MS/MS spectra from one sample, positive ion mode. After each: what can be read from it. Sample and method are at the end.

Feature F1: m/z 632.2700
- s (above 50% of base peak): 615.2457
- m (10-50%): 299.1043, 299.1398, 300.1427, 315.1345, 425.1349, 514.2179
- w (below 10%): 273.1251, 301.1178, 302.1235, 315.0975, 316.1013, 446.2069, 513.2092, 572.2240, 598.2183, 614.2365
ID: Precursor loses NH3 to 615.2457. Eluted at 21 s.

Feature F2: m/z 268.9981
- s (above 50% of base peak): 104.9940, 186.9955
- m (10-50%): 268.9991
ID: Probably not a sample metabolite as such: salt cluster ion, C6H9O6Na4+. Confidence 0.97. Eluted at 22 s.

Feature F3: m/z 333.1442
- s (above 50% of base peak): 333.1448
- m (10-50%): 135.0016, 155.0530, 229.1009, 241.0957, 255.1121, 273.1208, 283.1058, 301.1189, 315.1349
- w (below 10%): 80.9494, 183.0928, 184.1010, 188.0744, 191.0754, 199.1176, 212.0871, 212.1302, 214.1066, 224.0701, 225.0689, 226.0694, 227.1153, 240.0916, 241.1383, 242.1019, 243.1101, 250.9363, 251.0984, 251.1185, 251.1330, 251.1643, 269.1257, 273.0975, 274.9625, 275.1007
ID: Ion formula probably C17H21N2O5+. May be an in-source fragment. Eluted at 22 s.

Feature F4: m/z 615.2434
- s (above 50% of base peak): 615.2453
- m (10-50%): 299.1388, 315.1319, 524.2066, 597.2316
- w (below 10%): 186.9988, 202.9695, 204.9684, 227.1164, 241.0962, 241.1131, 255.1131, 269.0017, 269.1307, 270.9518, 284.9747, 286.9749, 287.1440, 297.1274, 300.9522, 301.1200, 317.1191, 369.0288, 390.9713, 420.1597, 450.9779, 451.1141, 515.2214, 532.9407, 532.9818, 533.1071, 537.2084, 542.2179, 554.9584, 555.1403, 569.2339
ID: Ion formula probably C33H35N4O8+. This scan alone may not settle the call. Eluted at 23 s.

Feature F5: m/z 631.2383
- s (above 50% of base peak): 299.1389 [C17H19N2O3+], 631.2415 [precursor]
- m (10-50%): 286.9733, 315.0960, 466.9522, 513.2144, 613.2278 [C33H33N4O8+ (loss of H2O)]
- w (below 10%): 215.0811 [C12H11N2O2+], 220.9414, 244.9509, 253.1355 [C16H17N2O+], 255.1148 [C15H15N2O2+], 284.9716, 294.9327, 297.1218, 300.9387, 302.9469, 325.1292, 368.9951, 384.9560, 385.0515, 426.1569 [C23H24NO7+], 448.9824, 449.1602, 466.9269, 488.9352, 512.2125, 532.9448, 532.9812, 548.9443, 548.9744, 549.0611, 570.8761, 571.0107, 571.2178 [C31H31N4O7+ (loss of C2H4O2)], 595.2192 [C33H31N4O7+ (loss of 2 H2O)]
ID: Ion C33H35N4O9+, likely [M+H]+ of C33H34N4O9; structure open. Likely class: Tetrapyrroles and derivatives. This scan alone may not settle the call. Confidence 0.86. Eluted at 23 s.

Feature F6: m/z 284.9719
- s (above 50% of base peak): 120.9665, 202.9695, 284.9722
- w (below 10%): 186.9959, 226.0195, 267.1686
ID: Likely inorganic or metal-containing ion. Confidence 0.80. Eluted at 25 s.

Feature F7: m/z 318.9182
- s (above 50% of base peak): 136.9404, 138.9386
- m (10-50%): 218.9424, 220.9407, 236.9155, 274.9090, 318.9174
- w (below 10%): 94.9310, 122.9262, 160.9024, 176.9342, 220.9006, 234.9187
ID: Likely inorganic or metal-containing ion. Confidence 0.80. Eluted at 25 s.

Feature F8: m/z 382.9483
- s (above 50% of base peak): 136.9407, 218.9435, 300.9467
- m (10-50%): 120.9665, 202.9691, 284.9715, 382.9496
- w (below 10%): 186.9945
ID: Likely inorganic or metal-containing ion. Confidence 0.80. Eluted at 25 s.

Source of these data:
Source given for the study: Homo sapiens/Rattus norvegicus
Method: QTOF positive mode
Dataset: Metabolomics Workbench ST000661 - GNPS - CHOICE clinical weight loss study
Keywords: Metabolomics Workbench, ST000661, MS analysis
